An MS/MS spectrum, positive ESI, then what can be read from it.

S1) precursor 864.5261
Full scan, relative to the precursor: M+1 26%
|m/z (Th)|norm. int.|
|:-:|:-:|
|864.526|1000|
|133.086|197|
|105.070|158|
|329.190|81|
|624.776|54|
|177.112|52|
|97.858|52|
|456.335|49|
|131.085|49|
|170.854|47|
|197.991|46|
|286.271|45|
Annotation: No confident match or formula. Retention 26.8 min. CE 21.

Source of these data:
Source: Homo sapiens; human cytomegalovirus
Mass spectrometer: Thermo Orbitrap Exploris 240
Preparation in this study: Cells scraped in cold 50% methanol, two chloroform extractions, dried under nitrogen, resuspended in chloroform:methanol:isopropanol 1:1:1. Reversed-phase Kinetex C18 LC, Orbitrap Exploris 240, positive mode.
Sample metadata: treatment: HCMV infection with phosphonoacetic acid; material: cultured primary fibroblast cells; method: positive mode, reversed phase C18; time: 72 hours post infection; strain: primary human foreskin fibroblasts (HFF); dose: 100 ug/mL
Dataset: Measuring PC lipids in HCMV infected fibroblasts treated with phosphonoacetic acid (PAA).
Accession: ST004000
